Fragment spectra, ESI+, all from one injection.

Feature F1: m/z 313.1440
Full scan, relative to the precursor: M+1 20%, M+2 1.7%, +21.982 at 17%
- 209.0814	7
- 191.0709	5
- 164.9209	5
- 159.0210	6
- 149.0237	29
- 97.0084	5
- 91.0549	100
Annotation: [M+H]+ of C19H20O4; probably Benzyl butyl phthalate, CCCCOC(=O)c1ccccc1C(=O)OCc1ccccc1 or a near isomer. Class: Benzene and substituted derivatives. (p = 0.82). Retention 2074 s. Energy setting: 27.5.
Peak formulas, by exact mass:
m/z 209.0814 C11H13O4+
m/z 191.0709 C11H11O3+
m/z 149.0237 C8H5O3+
m/z 91.0549 C7H7+
Possible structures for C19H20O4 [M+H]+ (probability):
Benzyl butyl phthalate, CCCCOC(=O)c1ccccc1C(=O)OCc1ccccc1 82%
something else 18%

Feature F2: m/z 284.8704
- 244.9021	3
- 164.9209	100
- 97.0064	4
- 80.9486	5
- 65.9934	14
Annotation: Likely inorganic or metal-containing ion. (p = 0.80) The spectrum may be mixed. Retention 2075 s. Energy setting: 27.5.

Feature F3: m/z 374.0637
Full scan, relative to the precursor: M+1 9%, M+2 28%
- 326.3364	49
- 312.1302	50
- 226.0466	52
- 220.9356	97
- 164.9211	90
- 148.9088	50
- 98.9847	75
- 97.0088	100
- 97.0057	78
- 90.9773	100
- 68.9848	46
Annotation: Likely inorganic or metal-containing ion. A better scan would help confirm this. (p = 0.78). Retention 2075 s. Energy setting: 27.5.

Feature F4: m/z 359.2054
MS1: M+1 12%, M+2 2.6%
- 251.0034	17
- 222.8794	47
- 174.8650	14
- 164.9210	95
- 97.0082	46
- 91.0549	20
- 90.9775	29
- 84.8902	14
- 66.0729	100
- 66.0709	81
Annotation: Best ion formula, uncertain: C21H28NO4+. What was isolated is the M+1 isotope of that ion. Retention 2075 s. Energy setting: 27.5.

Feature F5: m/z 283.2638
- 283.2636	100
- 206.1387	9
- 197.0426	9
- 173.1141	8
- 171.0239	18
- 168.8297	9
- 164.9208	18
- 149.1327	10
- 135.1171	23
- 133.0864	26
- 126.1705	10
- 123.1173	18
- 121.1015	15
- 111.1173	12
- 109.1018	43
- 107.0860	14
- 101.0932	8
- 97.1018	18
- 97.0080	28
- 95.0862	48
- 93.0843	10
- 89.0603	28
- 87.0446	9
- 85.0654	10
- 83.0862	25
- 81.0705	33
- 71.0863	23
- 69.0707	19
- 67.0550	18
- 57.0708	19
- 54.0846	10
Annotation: Likely formula C18H34O2 ([M+H]+, ion C18H35O2+). (p = 0.89) The spectrum may be mixed. Retention 2076 s. Energy setting: 27.5.
Peak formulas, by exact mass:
m/z 283.2636 C18H35O2+ precursor
m/z 149.1327 C11H17+
m/z 135.1171 C10H15+
m/z 123.1173 C9H15+
m/z 121.1015 C9H13+
m/z 111.1173 C8H15+
m/z 109.1018 C8H13+
m/z 107.0860 C8H11+
m/z 97.1018 C7H13+
m/z 95.0862 C7H11+
m/z 87.0446 C4H7O2+
m/z 85.0654 C5H9O+
m/z 83.0862 C6H11+
m/z 81.0705 C6H9+
m/z 71.0863 C5H11+
m/z 69.0707 C5H9+
m/z 67.0550 C5H7+
m/z 57.0708 C4H9+

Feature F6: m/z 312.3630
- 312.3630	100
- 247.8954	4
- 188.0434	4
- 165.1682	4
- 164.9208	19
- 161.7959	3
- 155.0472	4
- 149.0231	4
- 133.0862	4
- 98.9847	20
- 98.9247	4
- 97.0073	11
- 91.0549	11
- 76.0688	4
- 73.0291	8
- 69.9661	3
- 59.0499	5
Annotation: Small ions: 91.0549 C7H7+, 73.0291 C3H5O2+. No formula scored well. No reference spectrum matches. The spectrum may be mixed. Retention 2078 s. Energy setting: 27.5.

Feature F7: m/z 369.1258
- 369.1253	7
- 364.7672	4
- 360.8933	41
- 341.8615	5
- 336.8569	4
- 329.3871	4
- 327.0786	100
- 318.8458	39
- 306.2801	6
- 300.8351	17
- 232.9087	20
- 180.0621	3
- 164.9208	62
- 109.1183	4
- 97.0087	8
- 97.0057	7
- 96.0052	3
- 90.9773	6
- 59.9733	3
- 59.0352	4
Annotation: Ion formula C21H22O4P+; adduct and structure open. A better scan would help confirm this. Much of the strong signal is not assigned to this ion. The spectrum may be mixed. Retention 2078 s. Energy setting: 27.5.

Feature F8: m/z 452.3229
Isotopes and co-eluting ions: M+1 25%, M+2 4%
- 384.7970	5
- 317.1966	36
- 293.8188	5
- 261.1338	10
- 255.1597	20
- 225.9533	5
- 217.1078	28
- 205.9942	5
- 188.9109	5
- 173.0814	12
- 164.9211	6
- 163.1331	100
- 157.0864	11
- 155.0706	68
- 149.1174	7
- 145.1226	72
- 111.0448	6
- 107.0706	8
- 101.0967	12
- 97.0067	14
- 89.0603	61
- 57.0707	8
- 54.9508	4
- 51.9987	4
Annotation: Tentatively Bis[2-(2-butoxyethoxy)ethyl] hexandioate, CCCCOCCOCCOC(=O)CCCCC(=O)OCCOCCOCCCC (C22H42O8, [M+NH4]+). (p = 0.69). Retention 2079 s. Energy setting: 27.5.
Peak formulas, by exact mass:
m/z 217.1078 C10H17O5+
m/z 173.0814 C8H13O4+
m/z 163.1331 C8H19O3+
m/z 157.0864 C8H13O3+
m/z 155.0706 C8H11O3+
m/z 149.1174 C7H17O3+
m/z 145.1226 C8H17O2+
m/z 111.0448 C6H7O2+
m/z 107.0706 C4H11O3+
m/z 101.0967 C6H13O+
m/z 89.0603 C4H9O2+
m/z 57.0707 C4H9+
Possible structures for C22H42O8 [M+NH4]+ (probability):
Bis[2-(2-butoxyethoxy)ethyl] hexandioate, CCCCOCCOCCOC(=O)CCCCC(=O)OCCOCCOCCCC 69%
bis[2-(2-butoxyethoxy)ethyl] 2-propylpropanedioate, CCCCOCCOCCOC(=O)C(CCC)C(=O)OCCOCCOCCCC 3%
something else 28%

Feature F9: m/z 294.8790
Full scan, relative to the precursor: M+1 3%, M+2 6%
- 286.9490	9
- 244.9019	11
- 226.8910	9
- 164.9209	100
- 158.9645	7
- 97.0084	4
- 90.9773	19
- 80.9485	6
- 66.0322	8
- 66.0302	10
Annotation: Likely inorganic or metal-containing ion. (p = 0.80). Retention 2079 s. Energy setting: 27.5.

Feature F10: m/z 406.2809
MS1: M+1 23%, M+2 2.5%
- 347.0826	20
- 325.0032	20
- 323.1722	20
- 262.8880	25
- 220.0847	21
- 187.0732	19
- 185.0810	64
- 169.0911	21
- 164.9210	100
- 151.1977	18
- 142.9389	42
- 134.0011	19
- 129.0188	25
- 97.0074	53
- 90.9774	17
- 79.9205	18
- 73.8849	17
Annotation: Best ion formula, uncertain: C20H40NO7+. The call may need more than this one scan. Much of the strong signal is not assigned to this ion. Retention 2081 s. Energy setting: 27.5.

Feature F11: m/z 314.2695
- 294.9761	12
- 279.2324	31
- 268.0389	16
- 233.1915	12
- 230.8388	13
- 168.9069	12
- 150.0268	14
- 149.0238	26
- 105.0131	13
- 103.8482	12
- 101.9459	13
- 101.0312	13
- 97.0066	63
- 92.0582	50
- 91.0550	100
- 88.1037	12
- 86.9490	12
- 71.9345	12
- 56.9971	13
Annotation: Tentatively the lipid FA 18:2;O (C18H32O3, [M+NH4]+). Much of the strong signal is not assigned to this ion. The spectrum may be mixed. Retention 2083 s. Energy setting: 27.5.

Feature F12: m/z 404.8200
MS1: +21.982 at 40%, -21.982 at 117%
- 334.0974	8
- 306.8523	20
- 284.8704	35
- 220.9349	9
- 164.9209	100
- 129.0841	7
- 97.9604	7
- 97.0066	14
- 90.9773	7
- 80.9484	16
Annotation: Likely inorganic or metal-containing ion. (p = 0.80). Retention 2083 s. Energy setting: 27.5.

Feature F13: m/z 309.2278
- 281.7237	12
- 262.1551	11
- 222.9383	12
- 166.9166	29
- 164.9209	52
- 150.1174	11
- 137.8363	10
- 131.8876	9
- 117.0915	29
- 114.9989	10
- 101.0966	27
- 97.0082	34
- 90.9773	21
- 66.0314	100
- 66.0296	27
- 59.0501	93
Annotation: Best ion formula, uncertain: C15H33O6+. The spectrum may be mixed. Retention 2084 s. Energy setting: 27.5.

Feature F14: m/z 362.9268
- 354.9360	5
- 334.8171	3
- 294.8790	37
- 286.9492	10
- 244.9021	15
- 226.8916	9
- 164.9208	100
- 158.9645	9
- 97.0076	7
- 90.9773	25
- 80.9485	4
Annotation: Likely inorganic or metal-containing ion. (p = 0.80) The spectrum may be mixed. Retention 2084 s. Energy setting: 27.5.

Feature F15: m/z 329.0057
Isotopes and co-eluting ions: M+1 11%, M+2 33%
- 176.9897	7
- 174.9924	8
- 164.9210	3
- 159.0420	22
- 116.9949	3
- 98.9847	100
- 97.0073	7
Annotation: Best ion formula, uncertain: C9H19Cl3O4P+. What was isolated is the M+2 isotope of that ion. Retention 2085 s. Energy setting: 27.5.

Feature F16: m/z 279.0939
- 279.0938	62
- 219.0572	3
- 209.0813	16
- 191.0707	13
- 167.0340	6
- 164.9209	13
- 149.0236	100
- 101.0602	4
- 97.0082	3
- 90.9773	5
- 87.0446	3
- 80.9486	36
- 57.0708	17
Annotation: Best ion formula, uncertain: C18H16OP+. Much of the strong signal is not assigned to this ion. The spectrum may be mixed. Retention 2086 s. Energy setting: 27.5.

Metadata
Organism or sample type: Homo sapiens
MS platform: Thermo Q Exactive Orbitrap
Study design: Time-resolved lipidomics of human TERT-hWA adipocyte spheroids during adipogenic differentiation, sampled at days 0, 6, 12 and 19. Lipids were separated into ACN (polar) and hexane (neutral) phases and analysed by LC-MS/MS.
Strain: TERT-hWA
Treatment: adipogenic differentiation cocktail
Extract: hexane phase
Material: Adipocyte spheroids
Method: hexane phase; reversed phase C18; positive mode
Time: day 19
Project: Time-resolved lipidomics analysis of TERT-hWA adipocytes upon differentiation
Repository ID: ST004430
